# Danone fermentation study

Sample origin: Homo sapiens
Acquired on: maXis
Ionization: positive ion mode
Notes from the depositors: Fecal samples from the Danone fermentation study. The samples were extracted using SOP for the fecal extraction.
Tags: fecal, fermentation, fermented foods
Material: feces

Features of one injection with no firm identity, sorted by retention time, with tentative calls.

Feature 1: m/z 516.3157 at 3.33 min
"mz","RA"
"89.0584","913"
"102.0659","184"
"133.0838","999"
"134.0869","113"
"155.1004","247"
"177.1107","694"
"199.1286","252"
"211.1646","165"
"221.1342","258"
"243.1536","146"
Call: Best ion formula, uncertain: C26H46NO9+. A better scan would help confirm this.

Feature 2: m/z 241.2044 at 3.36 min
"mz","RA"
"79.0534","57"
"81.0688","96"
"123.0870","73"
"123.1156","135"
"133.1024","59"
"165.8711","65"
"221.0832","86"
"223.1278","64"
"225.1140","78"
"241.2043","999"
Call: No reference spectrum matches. No formula scored well.

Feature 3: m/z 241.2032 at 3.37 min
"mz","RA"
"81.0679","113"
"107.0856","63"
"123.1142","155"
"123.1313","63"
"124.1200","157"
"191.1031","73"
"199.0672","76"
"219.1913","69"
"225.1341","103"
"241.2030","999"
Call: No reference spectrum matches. No formula scored well.

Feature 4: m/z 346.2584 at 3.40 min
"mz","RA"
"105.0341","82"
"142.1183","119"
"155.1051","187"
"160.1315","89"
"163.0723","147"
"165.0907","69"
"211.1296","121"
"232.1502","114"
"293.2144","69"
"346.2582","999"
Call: Fragments: 165.0907 C10H13O2+, 160.1315 C8H18NO2+, 155.1051 C9H15O2+. Best ion formula, uncertain: C18H36NO5+.

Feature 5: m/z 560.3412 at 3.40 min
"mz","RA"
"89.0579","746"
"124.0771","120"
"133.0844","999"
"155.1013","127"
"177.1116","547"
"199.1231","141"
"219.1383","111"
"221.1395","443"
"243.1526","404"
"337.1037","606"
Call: Best ion formula, uncertain: C28H50NO10+. A better scan would help confirm this.

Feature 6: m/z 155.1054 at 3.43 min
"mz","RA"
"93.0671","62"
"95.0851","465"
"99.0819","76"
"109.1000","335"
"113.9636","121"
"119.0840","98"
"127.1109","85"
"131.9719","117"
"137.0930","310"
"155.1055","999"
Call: Ion C9H15O2+, likely [M+H]+ of C9H14O2; structure open. Class: Lactones. A better scan would help confirm this. (p = 0.87).
Ranked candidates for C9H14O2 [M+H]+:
0.14 5-pent-1-enyloxolan-2-one, CCCC=CC1CCC(=O)O1
0.03 5-(3-methylbut-1-enyl)oxolan-2-one, CC(C)C=CC1CCC(=O)O1
0.83 other

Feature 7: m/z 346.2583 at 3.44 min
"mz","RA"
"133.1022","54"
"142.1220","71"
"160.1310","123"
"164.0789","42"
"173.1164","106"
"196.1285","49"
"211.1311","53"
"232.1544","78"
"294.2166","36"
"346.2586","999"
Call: Best ion formula, uncertain: C18H36NO5+. A better scan would help confirm this.

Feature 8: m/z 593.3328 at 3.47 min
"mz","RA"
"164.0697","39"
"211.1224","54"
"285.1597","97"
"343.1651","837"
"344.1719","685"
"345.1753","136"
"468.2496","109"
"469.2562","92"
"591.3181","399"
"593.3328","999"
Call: Assigned ions: 469.2562 C28H37O6+, 344.1719 C22H22N3O+, 285.1597 C17H21N2O2+, 211.1224 C14H15N2+. Ion C33H45N4O6+, likely [M+H]+ of C33H44N4O6; structure open. Class: Tetrapyrroles and derivatives. (p = 0.86).
Ranked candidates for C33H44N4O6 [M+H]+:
0.12 CCC1=C(C)C(=O)NC1CC1=NC(=Cc2[nH]c(CC3NC(=O)C(CC)C3C)c(C)c2CCC(=O)O)C(CCC(=O)O)=C1C (in silico)
0.04 CCC=C(C)C(Cc1[nH]c(C=C2N=C(CC3NC(=O)C(C)=C3CC)C(C)=C2CCC(=O)O)c(CCC(=O)O)c1C)NC=O
0.84 other

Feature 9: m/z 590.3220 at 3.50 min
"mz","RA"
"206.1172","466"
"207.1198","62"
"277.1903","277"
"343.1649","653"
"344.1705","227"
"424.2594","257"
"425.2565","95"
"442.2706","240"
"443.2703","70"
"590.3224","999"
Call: Fragments: 442.2706 C30H36NO2+, 425.2565 C29H33N2O+, 277.1903 C16H25N2O2+, 206.1172 C12H16NO2+. Best ion formula, uncertain: C34H44N3O6+. (p = 0.57).
Ranked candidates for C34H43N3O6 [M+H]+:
0.14 O=C(CCc1ccc(O)cc1)NCCCCN(CCCNC(=O)CCc1ccc(O)cc1)C(=O)CCc1ccc(O)cc1 (in silico)
0.86 other

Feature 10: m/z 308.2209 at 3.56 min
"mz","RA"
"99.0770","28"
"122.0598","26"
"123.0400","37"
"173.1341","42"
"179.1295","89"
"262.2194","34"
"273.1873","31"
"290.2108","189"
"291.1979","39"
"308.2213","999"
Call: Assigned ions: 290.2108 C18H28NO2+, 122.0598 C7H8NO+. Ion C18H30NO3+, likely [M+H]+ of C18H29NO3; structure open.

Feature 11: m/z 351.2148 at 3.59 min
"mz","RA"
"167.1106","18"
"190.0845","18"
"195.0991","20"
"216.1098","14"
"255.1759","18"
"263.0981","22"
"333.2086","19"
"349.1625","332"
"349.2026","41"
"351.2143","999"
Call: Best ion formula, uncertain: C20H31O5+. A better scan would help confirm this.

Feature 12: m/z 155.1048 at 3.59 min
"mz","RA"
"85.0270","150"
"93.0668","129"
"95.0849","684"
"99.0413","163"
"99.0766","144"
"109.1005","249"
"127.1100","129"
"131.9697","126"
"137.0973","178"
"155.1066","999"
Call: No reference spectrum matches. No formula scored well. Neutral losses: CO to 127.1100, C4H8 to 99.0413. Small ions: 109.1005 C8H13+, 95.0849 C7H11+.

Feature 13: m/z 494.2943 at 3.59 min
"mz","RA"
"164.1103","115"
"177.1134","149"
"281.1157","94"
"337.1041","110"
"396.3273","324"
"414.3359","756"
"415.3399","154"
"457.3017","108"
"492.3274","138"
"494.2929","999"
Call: Best ion formula, uncertain: C27H44NO5S+. A better scan would help confirm this.

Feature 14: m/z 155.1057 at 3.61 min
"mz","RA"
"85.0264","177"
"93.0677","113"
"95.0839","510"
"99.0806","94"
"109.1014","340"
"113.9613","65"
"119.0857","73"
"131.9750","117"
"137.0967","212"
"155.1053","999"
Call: Best ion formula, uncertain: C9H15O2+. A better scan would help confirm this. (p = 0.90)

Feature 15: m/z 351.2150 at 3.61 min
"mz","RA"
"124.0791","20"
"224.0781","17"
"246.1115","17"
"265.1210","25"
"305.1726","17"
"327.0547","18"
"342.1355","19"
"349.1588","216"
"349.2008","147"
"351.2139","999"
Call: Best ion formula, uncertain: C18H32NaO5+. A better scan would help confirm this.

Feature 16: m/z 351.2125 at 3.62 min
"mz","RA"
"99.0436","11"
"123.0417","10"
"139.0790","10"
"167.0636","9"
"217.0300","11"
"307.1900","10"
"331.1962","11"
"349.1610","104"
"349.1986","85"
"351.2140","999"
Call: Best ion formula, uncertain: C18H32NaO5+. A better scan would help confirm this.

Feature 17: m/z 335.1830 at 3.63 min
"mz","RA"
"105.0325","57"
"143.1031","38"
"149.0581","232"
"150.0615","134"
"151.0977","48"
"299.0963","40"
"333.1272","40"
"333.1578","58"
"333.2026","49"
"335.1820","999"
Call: Best ion formula, uncertain: C17H28NaO5+. Another ion of the same compound would help confirm this.

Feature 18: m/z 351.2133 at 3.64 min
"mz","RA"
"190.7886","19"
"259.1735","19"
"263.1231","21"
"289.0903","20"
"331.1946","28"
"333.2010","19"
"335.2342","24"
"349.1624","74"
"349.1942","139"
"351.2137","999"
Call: Best ion formula, uncertain: C20H31O5+. A better scan would help confirm this.

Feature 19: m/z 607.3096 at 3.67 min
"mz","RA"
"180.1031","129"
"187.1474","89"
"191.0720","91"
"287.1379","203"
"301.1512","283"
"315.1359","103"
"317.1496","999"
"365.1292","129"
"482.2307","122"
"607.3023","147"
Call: Best ion formula, uncertain: C33H43N4O7+. A better scan would help confirm this. (p = 0.77)

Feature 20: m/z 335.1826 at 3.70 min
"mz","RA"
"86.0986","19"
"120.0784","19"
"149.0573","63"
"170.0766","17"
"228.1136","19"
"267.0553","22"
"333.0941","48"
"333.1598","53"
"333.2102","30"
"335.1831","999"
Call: Best ion formula, uncertain: C17H28NaO5+. Another ion of the same compound would help confirm this.

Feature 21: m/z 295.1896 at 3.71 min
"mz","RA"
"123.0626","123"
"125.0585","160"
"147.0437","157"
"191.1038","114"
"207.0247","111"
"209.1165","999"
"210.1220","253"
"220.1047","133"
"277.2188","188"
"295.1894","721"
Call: Assigned ions: 209.1165 C12H17O3+, 147.0437 C9H7O2+, 125.0585 C7H9O2+. Best ion formula, uncertain: C17H27O4+.

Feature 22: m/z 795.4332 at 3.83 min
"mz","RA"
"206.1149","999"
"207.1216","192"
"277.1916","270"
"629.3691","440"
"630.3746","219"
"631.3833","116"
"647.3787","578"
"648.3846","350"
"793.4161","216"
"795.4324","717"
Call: Main product ions: 648.3846 C39H54NO7+, 277.1916 C21H25+. Ion C46H59N4O8+, likely [M+H]+ of C46H58N4O8; structure open. (p = 0.77).
Ranked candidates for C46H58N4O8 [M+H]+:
0.53 O=C(CCc1ccc(O)cc1)NCCCN(CCCCN(CCCNC(=O)CCc1ccc(O)cc1)C(=O)CCc1ccc(O)cc1)C(=O)CCc1ccc(O)cc1
0.47 other

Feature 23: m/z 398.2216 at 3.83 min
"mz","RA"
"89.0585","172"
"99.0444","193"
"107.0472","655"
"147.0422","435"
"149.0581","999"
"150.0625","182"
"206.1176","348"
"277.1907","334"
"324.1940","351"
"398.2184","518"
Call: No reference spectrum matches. No formula scored well. Small ions: 99.0444 C5H7O2+, 89.0585 C4H9O2+. Possible markers: 89.0585 (polyethylene glycol unit).

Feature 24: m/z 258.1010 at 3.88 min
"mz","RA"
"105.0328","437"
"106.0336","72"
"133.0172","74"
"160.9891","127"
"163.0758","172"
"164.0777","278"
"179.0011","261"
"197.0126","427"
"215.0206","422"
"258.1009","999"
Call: Likely calcium adduct ion: CaC10H20NO4+. (p = 0.52)

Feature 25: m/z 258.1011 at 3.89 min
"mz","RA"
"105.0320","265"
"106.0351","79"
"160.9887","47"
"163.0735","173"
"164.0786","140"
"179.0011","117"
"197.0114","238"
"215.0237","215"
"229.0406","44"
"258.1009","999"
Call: Likely calcium adduct ion: CaC10H20NO4+. (p = 0.52)

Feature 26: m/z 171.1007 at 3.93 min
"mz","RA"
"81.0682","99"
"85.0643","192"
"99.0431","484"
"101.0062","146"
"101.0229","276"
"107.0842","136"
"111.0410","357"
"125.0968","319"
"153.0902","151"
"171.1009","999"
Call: Ion formula C9H15O3+; adduct and structure open. A better scan would help confirm this. (p = 0.95)

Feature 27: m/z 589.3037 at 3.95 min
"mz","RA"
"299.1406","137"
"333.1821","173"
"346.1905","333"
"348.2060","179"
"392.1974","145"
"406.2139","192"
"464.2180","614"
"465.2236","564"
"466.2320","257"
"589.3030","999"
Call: Assigned ions: 465.2236 C28H33O6+, 406.2139 C29H28NO+, 348.2060 C22H26N3O+. Ion C33H41N4O6+, likely [M+H]+ of C33H40N4O6; structure open. (p = 0.84).
Ranked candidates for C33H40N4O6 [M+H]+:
0.13 CC=C1C(=CC2=NC(=Cc3[nH]c(CC4NC(=O)C(CC)=C4C)c(C)c3CCC(=O)O)C(CCC(=O)O)=C2C)NC(=O)C1C (in silico)
0.87 other

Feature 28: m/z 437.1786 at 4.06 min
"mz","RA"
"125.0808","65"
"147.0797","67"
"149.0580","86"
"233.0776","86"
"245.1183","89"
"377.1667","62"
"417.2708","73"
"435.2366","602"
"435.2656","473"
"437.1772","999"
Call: Best ion formula, uncertain: C20H30NaO9+. A better scan would help confirm this.

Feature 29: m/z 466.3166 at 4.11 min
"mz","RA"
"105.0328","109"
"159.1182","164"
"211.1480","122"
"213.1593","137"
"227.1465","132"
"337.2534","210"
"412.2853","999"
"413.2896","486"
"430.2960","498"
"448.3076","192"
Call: Ion formula C26H44NO6+; adduct and structure open. A better scan would help confirm this.

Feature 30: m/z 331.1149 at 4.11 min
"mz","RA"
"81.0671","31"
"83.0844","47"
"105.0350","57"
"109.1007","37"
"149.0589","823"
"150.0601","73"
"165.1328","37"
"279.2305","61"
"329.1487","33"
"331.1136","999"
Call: Best ion formula, uncertain: C16H20NaO6+. A better scan would help confirm this. (p = 0.80)

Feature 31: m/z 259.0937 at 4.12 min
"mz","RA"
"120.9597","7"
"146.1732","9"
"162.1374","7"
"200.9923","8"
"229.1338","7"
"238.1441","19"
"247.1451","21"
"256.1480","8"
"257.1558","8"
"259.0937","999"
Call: Best ion formula, uncertain: C13H16NaO4+. A better scan would help confirm this.

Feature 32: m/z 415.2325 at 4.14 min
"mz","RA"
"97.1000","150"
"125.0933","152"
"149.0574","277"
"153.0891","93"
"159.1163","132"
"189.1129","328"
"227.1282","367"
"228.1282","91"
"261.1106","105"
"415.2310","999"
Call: Ion formula C21H35O8+; adduct and structure open. A better scan would help confirm this.

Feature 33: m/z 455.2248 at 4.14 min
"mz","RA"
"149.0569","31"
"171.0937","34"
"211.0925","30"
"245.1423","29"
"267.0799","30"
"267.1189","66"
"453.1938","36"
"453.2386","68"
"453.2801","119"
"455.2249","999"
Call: Best ion formula, uncertain: C21H36NaO9+. A better scan would help confirm this.

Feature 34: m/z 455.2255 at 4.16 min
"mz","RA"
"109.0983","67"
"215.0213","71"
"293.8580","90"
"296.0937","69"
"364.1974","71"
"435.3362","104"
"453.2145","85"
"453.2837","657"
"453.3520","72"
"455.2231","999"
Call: Best ion formula, uncertain: C21H36NaO9+. A better scan would help confirm this.
